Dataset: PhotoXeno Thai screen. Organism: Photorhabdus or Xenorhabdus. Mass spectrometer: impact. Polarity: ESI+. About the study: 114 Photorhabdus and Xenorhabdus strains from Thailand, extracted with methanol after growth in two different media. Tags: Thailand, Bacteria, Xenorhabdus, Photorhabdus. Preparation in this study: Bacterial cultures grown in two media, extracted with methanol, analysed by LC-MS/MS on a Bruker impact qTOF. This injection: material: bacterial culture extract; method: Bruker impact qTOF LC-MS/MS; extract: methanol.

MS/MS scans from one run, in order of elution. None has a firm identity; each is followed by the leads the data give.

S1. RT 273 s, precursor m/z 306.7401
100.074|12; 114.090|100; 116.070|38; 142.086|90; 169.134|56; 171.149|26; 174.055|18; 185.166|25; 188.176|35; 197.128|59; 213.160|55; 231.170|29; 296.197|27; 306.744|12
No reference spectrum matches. Formula: undetermined.

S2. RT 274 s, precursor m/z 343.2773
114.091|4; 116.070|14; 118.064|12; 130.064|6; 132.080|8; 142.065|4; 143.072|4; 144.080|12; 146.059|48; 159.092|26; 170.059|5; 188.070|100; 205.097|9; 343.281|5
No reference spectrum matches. Formula: undetermined. Small ions: 144.080 C10H10N+, 116.070 C5H10NO2+.

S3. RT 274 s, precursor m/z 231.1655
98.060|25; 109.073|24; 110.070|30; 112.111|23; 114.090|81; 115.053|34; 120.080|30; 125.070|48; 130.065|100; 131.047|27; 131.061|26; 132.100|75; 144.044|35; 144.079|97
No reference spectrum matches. Formula: undetermined.

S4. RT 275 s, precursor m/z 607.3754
116.070|6 = C5H10NO2+; 169.133|28 = C9H17N2O+; 197.128|57 = C10H17N2O2+; 198.131|6; 213.123|100 = C10H17N2O3+; 214.127|10; 296.197|60; 297.200|9; 312.192|4; 367.270|9; 395.265|34; 396.268|6; 607.381|13 = precursor
Tentatively CC(C)C(NC(=O)C1CCCN1)C(=O)NC(C(=O)NC(C(=O)N1CCCC1C(=O)N1CCCC1C(=O)O)C(C)C)C(C)C or a related isomer (C30H50N6O7, [M+H]+). Likely class: Polypeptides.
Ranked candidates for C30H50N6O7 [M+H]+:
CC(C)C(NC(=O)C1CCCN1)C(=O)NC(C(=O)NC(C(=O)N1CCCC1C(=O)N1CCCC1C(=O)O)C(C)C)C(C)C (65%)
CC(C)C(N)C(=O)N1CCCC1C(=O)NC(C(=O)NC(C(=O)N1CCCC1C(=O)N1CCCC1C(=O)O)C(C)C)C(C)C (in silico) (4%)
not listed (31%)

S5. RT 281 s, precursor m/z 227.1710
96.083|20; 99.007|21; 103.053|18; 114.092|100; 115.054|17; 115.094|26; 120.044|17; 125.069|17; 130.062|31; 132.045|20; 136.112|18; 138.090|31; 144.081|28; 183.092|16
Possibly a dimer of the ion at 114.092. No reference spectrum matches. Formula: undetermined.

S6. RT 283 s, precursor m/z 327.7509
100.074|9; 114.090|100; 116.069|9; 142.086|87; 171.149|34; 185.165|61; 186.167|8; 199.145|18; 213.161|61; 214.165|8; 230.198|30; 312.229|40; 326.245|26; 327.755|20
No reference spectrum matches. Formula: undetermined. Small ions: 116.069 C5H10NO2+.

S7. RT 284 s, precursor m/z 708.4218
197.128|18 = C10H17N2O2+; 199.108|18 = C9H15N2O3+; 213.123|99 = C10H17N2O3+; 214.127|11; 296.197|15; 298.176|57; 312.192|11; 369.250|12; 397.245|79; 398.247|15; 468.318|12; 496.313|100; 497.316|27; 708.428|32 = precursor
Likely CC(C)C(NC(=O)C(NC(=O)C1CCCN1C(=O)C(N)C(C)O)C(C)C)C(=O)NC(C(=O)N1CCCC1C(=O)N1CCCC1C(=O)O)C(C)C or a close isomer (C34H57N7O9, [M+H]+). Likely class: Polypeptides.
Ranked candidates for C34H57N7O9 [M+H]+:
CC(C)C(NC(=O)C(NC(=O)C1CCCN1C(=O)C(N)C(C)O)C(C)C)C(=O)NC(C(=O)N1CCCC1C(=O)N1CCCC1C(=O)O)C(C)C (79%)
not listed (21%)

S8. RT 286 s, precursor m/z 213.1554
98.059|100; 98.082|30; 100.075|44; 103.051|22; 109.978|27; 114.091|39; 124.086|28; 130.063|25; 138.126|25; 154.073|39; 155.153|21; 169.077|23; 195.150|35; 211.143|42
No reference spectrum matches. Formula: undetermined.

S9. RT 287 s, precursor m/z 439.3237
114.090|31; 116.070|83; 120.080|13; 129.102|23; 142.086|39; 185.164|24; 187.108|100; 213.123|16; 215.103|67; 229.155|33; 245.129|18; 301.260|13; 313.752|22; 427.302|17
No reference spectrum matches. Formula: undetermined. Small ions: 116.070 C5H10NO2+.

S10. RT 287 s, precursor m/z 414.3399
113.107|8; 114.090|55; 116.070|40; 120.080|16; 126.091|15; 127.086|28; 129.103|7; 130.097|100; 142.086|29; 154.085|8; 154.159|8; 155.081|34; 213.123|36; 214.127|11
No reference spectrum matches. Formula: undetermined. Small ions: 154.159 C10H20N+, 116.070 C5H10NO2+, 113.107 C6H13N2+.

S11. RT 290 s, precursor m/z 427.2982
99.090|79 = C5H11N2+; 100.074|30 = C5H10NO+; 128.106|40 = C7H14NO+; 141.112|17 = C6H13N4+; 142.097|23 = C6H12N3O+; 156.102|13 = C8H14NO2+; 182.049|14; 195.149|13 = C11H19N2O+; 212.176|19; 266.107|16; 367.270|27 = C19H35N4O3+ (loss of CH4N2O); 409.292|67 = C20H37N6O3+ (loss of H2O); 410.295|15; 427.303|100 = precursor
Likely leupeptin, CC(=O)NC(CC(C)C)C(=O)NC(CC(C)C)C(=O)NC(C=O)CCCNC(=N)N or a close isomer (C20H38N6O4, [M+H]+). Likely class: Carboxylic acids and derivatives.
Ranked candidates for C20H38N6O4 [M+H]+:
leupeptin, CC(=O)NC(CC(C)C)C(=O)NC(CC(C)C)C(=O)NC(C=O)CCCNC(=N)N (24%)
Acetyl-leucyl-isoleucyl-argininal, CCC(C)C(NC(=O)C(CC(C)C)NC(C)=O)C(=O)NC(C=O)CCCNC(=N)N (3%)
not listed (73%)

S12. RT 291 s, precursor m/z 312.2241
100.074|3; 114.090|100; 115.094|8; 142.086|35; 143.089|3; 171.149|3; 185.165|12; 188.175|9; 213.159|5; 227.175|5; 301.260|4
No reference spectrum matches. Tentative formulas, best first: C16H30N3O3+ 0.20.

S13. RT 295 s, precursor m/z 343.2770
98.094|13 = C6H12N+; 104.052|22; 110.096|20 = C7H12N+; 114.091|100 = C6H12NO+; 116.070|14 = C5H10NO2+; 120.079|13 = C8H10N+; 140.143|33 = C9H18N+; 142.086|54 = C7H12NO2+; 155.117|55 = C8H15N2O+ (loss of C8H20N4O); 158.099|13; 203.121|30; 213.170|21 = C10H21N4O+ (loss of C6H14N2O); 230.197|18 = C10H24N5O+ (loss of C6H11NO); 343.281|72 = precursor
Tentative composition C16H35N6O2+.

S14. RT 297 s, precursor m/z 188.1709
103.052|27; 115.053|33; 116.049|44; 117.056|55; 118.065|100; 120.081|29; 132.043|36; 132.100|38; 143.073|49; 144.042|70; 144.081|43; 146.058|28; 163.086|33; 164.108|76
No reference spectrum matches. Formula: undetermined.

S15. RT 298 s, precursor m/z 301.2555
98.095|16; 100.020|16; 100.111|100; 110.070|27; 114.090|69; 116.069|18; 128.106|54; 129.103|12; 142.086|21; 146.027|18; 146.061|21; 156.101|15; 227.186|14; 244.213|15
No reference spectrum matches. Formula: undetermined. Small ions: 116.069 C5H10NO2+, 100.111 C6H14N+, 98.095 C6H12N+.

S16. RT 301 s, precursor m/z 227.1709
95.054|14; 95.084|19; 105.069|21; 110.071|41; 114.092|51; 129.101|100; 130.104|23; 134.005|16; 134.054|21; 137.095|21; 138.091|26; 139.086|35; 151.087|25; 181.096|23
Possibly a dimer of the ion at 114.092. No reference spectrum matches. Formula: undetermined.

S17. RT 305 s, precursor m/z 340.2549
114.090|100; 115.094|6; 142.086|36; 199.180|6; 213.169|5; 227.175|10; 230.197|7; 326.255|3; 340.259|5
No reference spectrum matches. Tentative formulas, best first: C18H34N3O3+ 0.09.

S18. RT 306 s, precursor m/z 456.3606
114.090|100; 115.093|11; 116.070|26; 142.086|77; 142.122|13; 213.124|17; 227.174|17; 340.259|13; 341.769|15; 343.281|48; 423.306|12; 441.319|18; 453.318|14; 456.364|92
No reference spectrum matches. Formula: undetermined. Small ions: 116.070 C5H10NO2+.

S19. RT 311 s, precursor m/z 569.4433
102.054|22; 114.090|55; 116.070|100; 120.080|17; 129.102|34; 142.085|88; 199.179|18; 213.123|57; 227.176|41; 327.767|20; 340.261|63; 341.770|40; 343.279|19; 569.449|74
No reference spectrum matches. Formula: undetermined. Small ions: 116.070 C5H10NO2+, 102.054 C4H8NO2+.

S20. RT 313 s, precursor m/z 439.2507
114.090|48 = C6H12NO+; 116.070|100 = C5H10NO2+; 120.079|18 = C8H10N+; 129.101|22; 142.086|22 = C7H12NO2+; 144.080|24 = C10H10N+; 181.098|24 = C9H13N2O2+; 185.166|13 = C10H21N2O+; 209.091|35 = C10H13N2O3+; 213.124|18; 227.174|18 = C12H23N2O2+; 240.197|14 = C14H26NO2+ (loss of C7H9N3O4); 340.260|19 = C18H34N3O3+ (loss of C3HNO3); 343.283|22
Ion C21H35N4O6+, likely [M+H]+ of C21H34N4O6; structure open.

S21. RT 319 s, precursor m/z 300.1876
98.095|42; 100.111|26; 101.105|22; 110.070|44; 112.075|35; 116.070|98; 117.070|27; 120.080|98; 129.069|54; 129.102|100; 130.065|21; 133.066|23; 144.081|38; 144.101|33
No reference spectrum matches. Formula: undetermined. Small ions: 116.070 C5H10NO2+, 101.105 C5H13N2+, 100.111 C6H14N+, 98.095 C6H12N+.

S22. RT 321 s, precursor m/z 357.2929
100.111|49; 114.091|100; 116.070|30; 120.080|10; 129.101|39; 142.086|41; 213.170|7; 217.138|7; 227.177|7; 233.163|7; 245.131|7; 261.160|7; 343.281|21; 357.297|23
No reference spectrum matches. Formula: undetermined. Small ions: 116.070 C5H10NO2+, 100.111 C6H14N+.

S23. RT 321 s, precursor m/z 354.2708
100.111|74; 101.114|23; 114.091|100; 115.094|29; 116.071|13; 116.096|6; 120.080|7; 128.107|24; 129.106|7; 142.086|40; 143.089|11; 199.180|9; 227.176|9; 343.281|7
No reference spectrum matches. Tentative formulas, best first: C19H36N3O3+ 0.10. Small ions: 116.071 C5H10NO2+, 100.111 C6H14N+.

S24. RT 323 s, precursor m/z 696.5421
100.111|10 = C6H14N+; 142.086|4 = C7H12NO2+; 196.133|5 = C11H18NO2+; 199.180|5 = C11H23N2O+; 210.149|6 = C12H20NO2+; 227.176|12; 340.260|23; 341.263|4; 354.275|7; 357.298|5; 453.344|8; 467.359|9; 468.362|3; 696.548|100 = precursor
Tentative composition C35H70N9O5+.

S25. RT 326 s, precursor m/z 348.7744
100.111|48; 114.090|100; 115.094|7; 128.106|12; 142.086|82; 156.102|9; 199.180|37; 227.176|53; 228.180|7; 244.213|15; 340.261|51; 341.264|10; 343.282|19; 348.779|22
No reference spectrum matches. Formula: undetermined. Small ions: 100.111 C6H14N+.

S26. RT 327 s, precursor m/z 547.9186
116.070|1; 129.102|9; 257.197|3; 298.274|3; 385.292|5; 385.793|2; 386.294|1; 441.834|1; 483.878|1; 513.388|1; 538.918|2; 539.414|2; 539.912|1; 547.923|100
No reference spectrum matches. Formula: undetermined. Small ions: 116.070 C5H10NO2+.

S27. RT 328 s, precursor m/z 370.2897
95.084|14 = C7H11+; 114.090|80 = C6H12NO+; 129.101|77; 142.086|100 = C7H12NO2+; 188.176|42; 199.180|22; 213.160|14; 227.175|61; 257.198|23; 326.244|14; 340.260|64; 363.948|19; 366.287|12; 370.292|45 = precursor
Tentative composition C21H40NO4+.

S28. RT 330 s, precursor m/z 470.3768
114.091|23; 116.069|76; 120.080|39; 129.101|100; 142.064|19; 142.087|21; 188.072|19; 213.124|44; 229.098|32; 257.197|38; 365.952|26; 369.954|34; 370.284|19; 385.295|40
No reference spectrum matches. Formula: undetermined. Small ions: 142.087 C7H12NO2+, 116.069 C5H10NO2+.

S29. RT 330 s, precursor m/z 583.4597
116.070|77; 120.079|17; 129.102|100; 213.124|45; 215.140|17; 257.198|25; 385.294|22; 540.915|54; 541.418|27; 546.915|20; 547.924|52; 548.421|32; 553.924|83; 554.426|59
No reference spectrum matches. Formula: undetermined. Losses from the precursor: H2O + NH3 to 548.421, C3H6 to 541.418. Small ions: 116.070 C5H10NO2+.
